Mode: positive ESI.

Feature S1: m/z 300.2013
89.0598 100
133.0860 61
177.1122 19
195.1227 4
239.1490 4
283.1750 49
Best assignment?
By mass alone: 89.0598 C4H9O2+. Commonly read as 89.0598 (polyethylene glycol unit), though other structures fit. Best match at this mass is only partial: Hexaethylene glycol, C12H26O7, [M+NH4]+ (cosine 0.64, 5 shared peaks). Elutes at 2.9 min.

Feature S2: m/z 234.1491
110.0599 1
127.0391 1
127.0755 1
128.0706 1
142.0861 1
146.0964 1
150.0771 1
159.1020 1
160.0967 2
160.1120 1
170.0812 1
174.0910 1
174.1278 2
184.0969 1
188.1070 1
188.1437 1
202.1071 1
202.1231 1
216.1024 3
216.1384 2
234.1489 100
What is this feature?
By mass alone: 174.1278 C12H16N+, 160.1120 C11H14N+, 146.0964 C10H12N+, 142.0861 C7H12NO2+, 128.0706 C6H10NO2+, 127.0755 C7H11O2+, 110.0599 C6H8NO+. Elutes at 2.8 min.

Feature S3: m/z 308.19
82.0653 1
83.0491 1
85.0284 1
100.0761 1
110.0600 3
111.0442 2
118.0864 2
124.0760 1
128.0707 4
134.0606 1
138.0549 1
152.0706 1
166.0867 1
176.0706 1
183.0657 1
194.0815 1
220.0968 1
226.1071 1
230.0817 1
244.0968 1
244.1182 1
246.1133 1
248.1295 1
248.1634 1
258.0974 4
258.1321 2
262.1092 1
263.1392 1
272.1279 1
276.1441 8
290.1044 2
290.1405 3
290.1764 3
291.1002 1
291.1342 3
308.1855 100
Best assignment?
By mass alone: 118.0864 C5H12NO2+, 100.0761 C5H10NO+, 85.0284 C4H5O2+, 83.0491 C5H7O+, 82.0653 C5H8N+. Elutes at 2.8 min.

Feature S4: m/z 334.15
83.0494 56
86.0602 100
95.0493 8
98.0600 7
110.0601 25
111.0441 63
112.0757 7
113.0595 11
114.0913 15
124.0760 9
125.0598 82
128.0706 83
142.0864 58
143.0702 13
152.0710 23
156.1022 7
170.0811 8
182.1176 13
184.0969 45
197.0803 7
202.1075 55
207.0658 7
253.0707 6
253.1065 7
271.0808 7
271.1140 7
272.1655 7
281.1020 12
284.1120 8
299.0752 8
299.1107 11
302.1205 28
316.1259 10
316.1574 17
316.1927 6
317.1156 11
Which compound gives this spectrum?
By mass alone: 170.0811 C8H12NO3+, 156.1022 C8H14NO2+, 152.0710 C8H10NO2+, 143.0702 C7H11O3+, 142.0864 C7H12NO2+, 128.0706 C6H10NO2+, 125.0598 C7H9O2+, 124.0760 C7H10NO+, 114.0913 C6H12NO+, 113.0595 C6H9O2+, 112.0757 C6H10NO+, 111.0441 C6H7O2+, 110.0601 C6H8NO+, 98.0600 C5H8NO+, 95.0493 C6H7O+, 86.0602 C4H8NO+, 83.0494 C5H7O+. Elutes at 2.7 min.

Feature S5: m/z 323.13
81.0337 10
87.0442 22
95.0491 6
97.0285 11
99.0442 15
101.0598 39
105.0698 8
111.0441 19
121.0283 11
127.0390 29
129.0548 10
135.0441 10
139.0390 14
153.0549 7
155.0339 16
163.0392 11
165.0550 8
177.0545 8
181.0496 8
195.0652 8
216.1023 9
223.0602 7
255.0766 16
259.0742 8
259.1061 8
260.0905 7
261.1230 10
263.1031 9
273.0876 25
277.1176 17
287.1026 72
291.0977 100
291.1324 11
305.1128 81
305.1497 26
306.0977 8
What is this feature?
By mass alone: 155.0339 C7H7O4+, 153.0549 C8H9O3+, 139.0390 C7H7O3+, 129.0548 C6H9O3+, 127.0390 C6H7O3+, 111.0441 C6H7O2+, 105.0698 C8H9+, 101.0598 C5H9O2+, 99.0442 C5H7O2+, 97.0285 C5H5O2+, 95.0491 C6H7O+, 87.0442 C4H7O2+, 81.0337 C5H5O+. Elutes at 2.8 min.

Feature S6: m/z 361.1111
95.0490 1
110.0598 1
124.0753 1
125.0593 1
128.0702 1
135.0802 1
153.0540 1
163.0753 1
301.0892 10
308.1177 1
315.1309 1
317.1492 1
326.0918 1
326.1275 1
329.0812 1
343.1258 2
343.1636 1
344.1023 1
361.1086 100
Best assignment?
By mass alone: 135.0802 C9H11O+, 110.0598 C6H8NO+, 95.0490 C6H7O+. Elutes at 2.7 min.

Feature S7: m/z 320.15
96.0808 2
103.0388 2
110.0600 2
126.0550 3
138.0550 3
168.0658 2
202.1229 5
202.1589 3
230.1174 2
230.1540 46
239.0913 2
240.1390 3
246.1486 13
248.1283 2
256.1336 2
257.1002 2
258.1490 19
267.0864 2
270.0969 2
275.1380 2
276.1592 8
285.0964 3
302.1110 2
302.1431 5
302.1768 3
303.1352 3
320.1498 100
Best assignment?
By mass alone: 138.0550 C7H8NO2+, 126.0550 C6H8NO2+. Elutes at 2.8 min.

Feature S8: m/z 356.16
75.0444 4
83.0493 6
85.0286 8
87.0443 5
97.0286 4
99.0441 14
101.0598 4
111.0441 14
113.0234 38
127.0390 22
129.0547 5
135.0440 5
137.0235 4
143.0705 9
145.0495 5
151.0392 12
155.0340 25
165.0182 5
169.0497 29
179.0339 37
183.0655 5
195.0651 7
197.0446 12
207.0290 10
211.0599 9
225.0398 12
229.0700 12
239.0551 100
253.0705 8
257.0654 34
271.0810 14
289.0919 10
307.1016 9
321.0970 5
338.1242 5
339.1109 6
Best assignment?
By mass alone: 169.0497 C8H9O4+, 155.0340 C7H7O4+, 143.0705 C7H11O3+, 129.0547 C6H9O3+, 127.0390 C6H7O3+, 113.0234 C5H5O3+, 111.0441 C6H7O2+, 99.0441 C5H7O2+, 85.0286 C4H5O2+, 83.0493 C5H7O+. Elutes at 2.7 min.

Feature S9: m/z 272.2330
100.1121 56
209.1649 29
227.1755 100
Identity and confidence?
By mass alone: 100.1121 C6H14N+. Elutes at 2.8 min.

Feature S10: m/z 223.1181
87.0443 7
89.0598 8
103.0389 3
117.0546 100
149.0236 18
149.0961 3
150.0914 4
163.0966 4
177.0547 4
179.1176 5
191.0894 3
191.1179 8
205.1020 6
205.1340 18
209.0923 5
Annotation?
By mass alone: 117.0546 C5H9O3+, 89.0598 C4H9O2+, 87.0443 C4H7O2+. Elutes at 2.9 min.

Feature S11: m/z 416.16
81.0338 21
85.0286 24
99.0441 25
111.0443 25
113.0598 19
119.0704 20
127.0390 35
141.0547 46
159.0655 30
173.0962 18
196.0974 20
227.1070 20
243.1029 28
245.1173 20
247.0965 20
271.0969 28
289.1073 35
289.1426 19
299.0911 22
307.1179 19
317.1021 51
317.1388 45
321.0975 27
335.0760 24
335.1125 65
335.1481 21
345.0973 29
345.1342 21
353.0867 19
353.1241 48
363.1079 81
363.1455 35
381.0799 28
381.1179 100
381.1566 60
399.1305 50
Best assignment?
By mass alone: 141.0547 C7H9O3+, 127.0390 C6H7O3+, 119.0704 C5H11O3+, 113.0598 C6H9O2+, 111.0443 C6H7O2+, 99.0441 C5H7O2+, 85.0286 C4H5O2+, 81.0338 C5H5O+. Elutes at 2.8 min.

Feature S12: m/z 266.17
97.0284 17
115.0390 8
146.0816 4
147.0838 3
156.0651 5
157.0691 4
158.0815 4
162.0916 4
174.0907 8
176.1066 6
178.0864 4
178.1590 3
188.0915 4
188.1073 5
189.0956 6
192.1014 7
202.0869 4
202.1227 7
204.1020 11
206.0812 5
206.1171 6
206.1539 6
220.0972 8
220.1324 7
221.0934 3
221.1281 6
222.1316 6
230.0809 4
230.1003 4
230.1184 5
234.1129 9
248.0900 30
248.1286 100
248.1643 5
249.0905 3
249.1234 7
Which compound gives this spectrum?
No confident match or formula. Elutes at 2.8 min.

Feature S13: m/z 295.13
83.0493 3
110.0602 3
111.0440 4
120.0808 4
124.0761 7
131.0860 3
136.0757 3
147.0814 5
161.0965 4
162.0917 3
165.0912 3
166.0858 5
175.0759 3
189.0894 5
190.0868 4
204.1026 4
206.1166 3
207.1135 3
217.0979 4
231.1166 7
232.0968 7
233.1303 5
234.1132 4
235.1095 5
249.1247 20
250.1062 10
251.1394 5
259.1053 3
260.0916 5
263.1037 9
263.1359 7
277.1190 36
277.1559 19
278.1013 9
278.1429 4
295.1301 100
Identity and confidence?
By mass alone: 136.0757 C8H10NO+, 131.0860 C10H11+, 124.0761 C7H10NO+, 120.0808 C8H10N+, 111.0440 C6H7O2+, 110.0602 C6H8NO+, 83.0493 C5H7O+. Elutes at 2.7 min.

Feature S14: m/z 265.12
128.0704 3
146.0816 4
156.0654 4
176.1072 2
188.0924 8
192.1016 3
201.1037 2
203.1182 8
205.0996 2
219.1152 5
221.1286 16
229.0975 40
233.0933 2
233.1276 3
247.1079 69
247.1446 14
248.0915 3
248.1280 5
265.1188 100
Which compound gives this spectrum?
By mass alone: 156.0654 C7H10NO3+, 146.0816 C6H12NO3+. Elutes at 2.8 min.

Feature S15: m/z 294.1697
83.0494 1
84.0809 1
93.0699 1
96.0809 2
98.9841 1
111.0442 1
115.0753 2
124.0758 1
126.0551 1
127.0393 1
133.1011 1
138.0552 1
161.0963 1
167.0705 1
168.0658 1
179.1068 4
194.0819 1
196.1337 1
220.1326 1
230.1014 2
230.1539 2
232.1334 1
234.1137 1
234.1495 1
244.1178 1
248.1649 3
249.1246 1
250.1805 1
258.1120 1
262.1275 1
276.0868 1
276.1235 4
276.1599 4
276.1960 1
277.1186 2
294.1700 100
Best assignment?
By mass alone: 168.0658 C8H10NO3+, 138.0552 C7H8NO2+, 133.1011 C10H13+, 127.0393 C6H7O3+, 126.0551 C6H8NO2+, 124.0758 C7H10NO+, 115.0753 C6H11O2+, 111.0442 C6H7O2+, 96.0809 C6H10N+, 93.0699 C7H9+, 84.0809 C5H10N+, 83.0494 C5H7O+. Commonly read as 84.0809 (lysine or pipecolate immonium), though other structures fit. Elutes at 2.7 min.

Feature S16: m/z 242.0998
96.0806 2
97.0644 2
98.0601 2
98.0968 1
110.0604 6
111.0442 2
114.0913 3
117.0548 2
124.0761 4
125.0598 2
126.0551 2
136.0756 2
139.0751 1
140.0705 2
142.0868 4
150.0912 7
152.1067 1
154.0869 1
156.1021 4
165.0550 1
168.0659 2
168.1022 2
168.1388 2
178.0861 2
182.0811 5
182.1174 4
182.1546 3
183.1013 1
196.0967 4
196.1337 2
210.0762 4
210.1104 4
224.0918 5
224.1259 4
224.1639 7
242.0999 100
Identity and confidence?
By mass alone: 168.0659 C8H10NO3+, 156.1021 C8H14NO2+, 142.0868 C7H12NO2+, 117.0548 C5H9O3+, 114.0913 C6H12NO+, 98.0968 C6H12N+, 98.0601 C5H8NO+, 96.0806 C6H10N+. Elutes at 2.8 min.

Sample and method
Source given for the study: environmental samples
Instrument: Q Exactive
Setting: coral reef, Moorea
Material: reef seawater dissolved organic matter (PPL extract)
Extract: solid-phase extraction (PPL)
Project: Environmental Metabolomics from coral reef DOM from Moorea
